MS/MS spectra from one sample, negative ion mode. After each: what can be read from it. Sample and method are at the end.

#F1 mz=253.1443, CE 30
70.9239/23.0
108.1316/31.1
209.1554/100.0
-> Likely formula C14H22O4 ([M-H]-, ion C14H21O4-). The spectrum may be mixed. Eluted at 29.6 min.
Possible structures for C14H22O4 [M-H]- (probability): C=C1C(=O)OC(CCCCCCCC)C1C(=O)O (26%); something else (74%)
Peaks: 209.1554 C13H21O2- (CO2 lost)

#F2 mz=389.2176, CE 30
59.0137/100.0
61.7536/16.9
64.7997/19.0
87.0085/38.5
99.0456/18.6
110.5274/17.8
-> Tentative composition C19H33O8-. The spectrum may be mixed. Eluted at 29.6 min.
Peaks: 99.0456 C5H7O2-; 87.0085 C3H3O3-; 59.0137 C2H3O2-

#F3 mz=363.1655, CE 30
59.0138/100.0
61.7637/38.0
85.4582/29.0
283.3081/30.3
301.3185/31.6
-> Tentative composition C16H27O9-. Some main peaks are unassigned, so the spectrum may be mixed. The spectrum may be mixed. Eluted at 29.6 min.

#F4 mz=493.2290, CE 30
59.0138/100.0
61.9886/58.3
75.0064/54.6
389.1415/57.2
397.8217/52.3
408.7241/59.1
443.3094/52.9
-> Tentative composition C22H37O12-. Another ion of the same compound would help confirm this. Some main peaks are unassigned, so the spectrum may be mixed. The spectrum may be mixed. Eluted at 29.6 min.

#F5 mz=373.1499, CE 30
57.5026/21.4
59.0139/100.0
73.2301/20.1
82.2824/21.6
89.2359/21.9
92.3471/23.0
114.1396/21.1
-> The ion is C17H25O9-. This scan alone may not settle the call. Some main peaks are unassigned, so the spectrum may be mixed. The spectrum may be mixed. Eluted at 29.6 min.

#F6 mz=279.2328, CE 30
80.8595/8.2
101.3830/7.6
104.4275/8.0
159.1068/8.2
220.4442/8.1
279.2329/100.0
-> The ion is C18H31O2-. This scan alone may not settle the call. Eluted at 29.6 min.

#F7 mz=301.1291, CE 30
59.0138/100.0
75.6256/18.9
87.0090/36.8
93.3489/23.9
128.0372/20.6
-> The ion is C14H21O7-. The spectrum may be mixed. Eluted at 29.6 min.
Peaks: 87.0090 C3H3O3-; 59.0138 C2H3O2-

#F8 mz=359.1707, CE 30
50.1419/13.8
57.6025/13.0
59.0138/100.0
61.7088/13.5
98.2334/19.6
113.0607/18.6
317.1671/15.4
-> Tentative composition C17H27O8-. Eluted at 29.6 min.
Peaks: 113.0607 C6H9O2-; 59.0138 C2H3O2-

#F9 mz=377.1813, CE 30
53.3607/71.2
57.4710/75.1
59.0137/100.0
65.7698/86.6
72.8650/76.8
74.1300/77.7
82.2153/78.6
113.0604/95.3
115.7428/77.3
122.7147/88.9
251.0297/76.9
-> The ion is C17H29O9-. Some main peaks are unassigned, so the spectrum may be mixed. Eluted at 29.6 min.

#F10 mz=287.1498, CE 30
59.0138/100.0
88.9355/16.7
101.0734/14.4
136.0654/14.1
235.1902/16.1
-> Tentative composition C14H23O6-. The spectrum may be mixed. Eluted at 29.6 min.
Peaks: 59.0138 C2H3O2-

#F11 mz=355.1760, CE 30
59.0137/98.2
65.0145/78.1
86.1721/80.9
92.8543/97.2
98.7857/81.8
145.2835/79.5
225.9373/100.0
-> Tentative composition C18H27O7-. Some main peaks are unassigned, so the spectrum may be mixed. The spectrum may be mixed. Eluted at 29.6 min.

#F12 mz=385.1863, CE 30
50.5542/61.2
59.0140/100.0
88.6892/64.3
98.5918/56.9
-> Tentative composition C19H29O8-. This scan alone may not settle the call. Some main peaks are unassigned, so the spectrum may be mixed. The spectrum may be mixed. Eluted at 29.6 min.

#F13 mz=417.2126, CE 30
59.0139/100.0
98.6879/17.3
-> The ion is C20H33O9-. This scan alone may not settle the call. Eluted at 29.6 min.
Peaks: 59.0139 C2H3O2-

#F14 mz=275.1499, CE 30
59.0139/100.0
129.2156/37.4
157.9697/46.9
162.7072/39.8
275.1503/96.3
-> The ion is C13H23O6-. This scan alone may not settle the call. Eluted at 29.6 min.

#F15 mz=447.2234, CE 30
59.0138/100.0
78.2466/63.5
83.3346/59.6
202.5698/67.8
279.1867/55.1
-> Tentative composition C21H35O10-. This scan alone may not settle the call. Some main peaks are unassigned, so the spectrum may be mixed. The spectrum may be mixed. Eluted at 29.6 min.

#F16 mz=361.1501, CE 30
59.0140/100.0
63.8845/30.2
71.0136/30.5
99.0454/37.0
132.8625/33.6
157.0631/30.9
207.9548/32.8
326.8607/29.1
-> Tentative composition C16H25O9-. This scan alone may not settle the call. The spectrum may be mixed. Eluted at 29.6 min.
Peaks: 99.0454 C5H7O2-; 71.0136 C3H3O2-; 59.0140 C2H3O2-

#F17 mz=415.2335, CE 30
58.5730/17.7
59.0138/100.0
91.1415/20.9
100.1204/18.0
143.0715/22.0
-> Tentative composition C21H35O8-. The spectrum may be mixed. Eluted at 29.6 min.
Peaks: 143.0715 C7H11O3-; 59.0138 C2H3O2-

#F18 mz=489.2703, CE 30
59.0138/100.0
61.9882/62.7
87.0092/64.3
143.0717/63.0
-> Tentative composition C24H41O10-. Another ion of the same compound would help confirm this. The spectrum may be mixed. Eluted at 29.6 min.
Peaks: 143.0717 C7H11O3-; 87.0092 C3H3O3-; 59.0138 C2H3O2-

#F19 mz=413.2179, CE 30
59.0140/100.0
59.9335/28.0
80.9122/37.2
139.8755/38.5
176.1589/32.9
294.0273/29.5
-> Tentative composition C21H33O8-. This scan alone may not settle the call. Some main peaks are unassigned, so the spectrum may be mixed. The spectrum may be mixed. Eluted at 29.6 min.

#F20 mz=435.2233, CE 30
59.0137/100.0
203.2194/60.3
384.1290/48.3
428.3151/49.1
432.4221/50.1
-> Tentative composition C20H35O10-. This scan alone may not settle the call. Some main peaks are unassigned, so the spectrum may be mixed. Eluted at 29.6 min.

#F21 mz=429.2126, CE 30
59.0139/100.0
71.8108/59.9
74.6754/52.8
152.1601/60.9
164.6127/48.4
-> The ion is C21H33O9-. This scan alone may not settle the call. Some main peaks are unassigned, so the spectrum may be mixed. The spectrum may be mixed. Eluted at 29.7 min.

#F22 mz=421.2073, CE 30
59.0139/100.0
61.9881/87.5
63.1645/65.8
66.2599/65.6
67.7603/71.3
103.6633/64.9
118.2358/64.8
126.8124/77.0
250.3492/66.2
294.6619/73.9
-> The ion is C19H33O10-. Another ion of the same compound would help confirm this. Some main peaks are unassigned, so the spectrum may be mixed. The spectrum may be mixed. Eluted at 29.7 min.

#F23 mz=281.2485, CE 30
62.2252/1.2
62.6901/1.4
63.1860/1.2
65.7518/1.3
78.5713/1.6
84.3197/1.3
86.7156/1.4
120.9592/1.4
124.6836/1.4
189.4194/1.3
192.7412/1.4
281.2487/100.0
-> The ion is C18H33O2-. This scan alone may not settle the call. Eluted at 29.7 min.

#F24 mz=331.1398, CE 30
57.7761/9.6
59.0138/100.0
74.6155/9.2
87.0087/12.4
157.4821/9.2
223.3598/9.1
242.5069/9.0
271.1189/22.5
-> The ion is C15H23O8-. Eluted at 29.7 min.
Peaks: 271.1189 C13H19O6- (C2H4O2 lost); 87.0087 C3H3O3-; 59.0138 C2H3O2-

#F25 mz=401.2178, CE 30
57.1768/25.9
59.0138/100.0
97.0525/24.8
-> The ion is C20H33O8-. This scan alone may not settle the call. The spectrum may be mixed. Eluted at 29.7 min.
Peaks: 59.0138 C2H3O2-

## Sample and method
Organism or sample type: Caenorhabditis elegans
Instrument: Thermo Orbitrap ID-X Tribrid
Preparation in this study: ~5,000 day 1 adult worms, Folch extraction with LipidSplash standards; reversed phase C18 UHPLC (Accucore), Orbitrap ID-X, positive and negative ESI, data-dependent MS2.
Run details: method: negative mode lipidomics, C18; genotype: osm-8(dr170) ptr-23(dr180) double mutant; medium: NGM plates with OP50, 51 mM NaCl; time: day 1 adult; material: whole worms (day 1 adults)
Project: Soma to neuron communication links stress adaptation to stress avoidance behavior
